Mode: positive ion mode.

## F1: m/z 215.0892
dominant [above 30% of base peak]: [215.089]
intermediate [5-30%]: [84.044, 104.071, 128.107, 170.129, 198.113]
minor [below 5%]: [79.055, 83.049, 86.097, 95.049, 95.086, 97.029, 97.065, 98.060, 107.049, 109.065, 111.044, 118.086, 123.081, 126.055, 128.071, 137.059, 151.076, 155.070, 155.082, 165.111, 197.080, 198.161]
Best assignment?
By mass alone: 155.082 C7H11N2O2+, 104.071 C4H10NO2+, 98.060 C5H8NO+, 84.044 C4H6NO+, 79.055 C6H7+. Commonly read as 84.044 (glutamate or glutamine fragment), though other structures fit. RT 115 s.

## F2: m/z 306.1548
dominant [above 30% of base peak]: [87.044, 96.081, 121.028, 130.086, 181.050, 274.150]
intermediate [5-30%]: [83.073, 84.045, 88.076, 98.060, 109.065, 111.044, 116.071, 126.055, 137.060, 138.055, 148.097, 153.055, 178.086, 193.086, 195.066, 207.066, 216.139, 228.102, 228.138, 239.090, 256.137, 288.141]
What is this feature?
Tentative composition C13H24NO7+. RT 115 s.
Assigned peaks: 239.090 = C12H15O5+ (CH9NO2 lost); 195.066 = C10H11O4+; 193.086 = C11H13O3+; 178.086 = C10H12NO2+; 153.055 = C8H9O3+; 148.097 = C6H14NO3+; 138.055 = C7H8NO2+; 137.060 = C8H9O2+; 130.086 = C6H12NO2+; 126.055 = C6H8NO2+; 121.028 = C7H5O2+; 116.071 = C5H10NO2+; 111.044 = C6H7O2+; 109.065 = C7H9O+; 98.060 = C5H8NO+; 96.081 = C6H10N+; 88.076 = C4H10NO+; 87.044 = C4H7O2+; 84.045 = C4H6NO+
Candidates for C13H23NO7 [M+H]+, with the chance of each: 0.13 CC1OCC(O)C(O)C1NC1C=C(CO)C(O)C(O)C1O; 0.06 COCCOC(=O)CCC(=O)OCN(C)CCC(=O)OC; 0.81 none of these

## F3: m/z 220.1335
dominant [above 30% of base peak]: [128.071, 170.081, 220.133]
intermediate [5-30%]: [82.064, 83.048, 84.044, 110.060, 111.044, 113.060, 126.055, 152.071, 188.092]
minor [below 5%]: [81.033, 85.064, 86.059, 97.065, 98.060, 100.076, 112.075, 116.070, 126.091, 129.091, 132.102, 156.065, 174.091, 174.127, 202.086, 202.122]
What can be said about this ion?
C13H18NO2+; most likely C13H17NO2 as [M+H]+. No structure assigned. RT 116 s.
Assigned peaks: 220.133 = C13H18NO2+ precursor; 202.122 = C13H16NO+ (H2O lost); 152.071 = C8H10NO2+ (C5H8 lost); 128.071 = C6H10NO2+ (C7H8 lost); 126.055 = C6H8NO2+ (C7H10 lost); 113.060 = C6H9O2+; 111.044 = C6H7O2+; 110.060 = C6H8NO+; 98.060 = C5H8NO+; 86.059 = C4H8NO+; 84.044 = C4H6NO+; 83.048 = C5H7O+; 82.064 = C5H8N+

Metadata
Source given for the study: environmental samples
Instrument: Q Exactive
Preparation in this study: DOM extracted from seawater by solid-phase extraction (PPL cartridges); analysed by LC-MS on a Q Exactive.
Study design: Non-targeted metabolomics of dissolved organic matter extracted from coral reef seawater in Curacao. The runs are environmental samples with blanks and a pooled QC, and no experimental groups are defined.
Sample metadata: extract: solid-phase extraction (PPL); method: Q Exactive LC-MS; setting: coral reef; material: coral reef seawater dissolved organic matter
Project: DOM - Curacao Coral Reef
Repository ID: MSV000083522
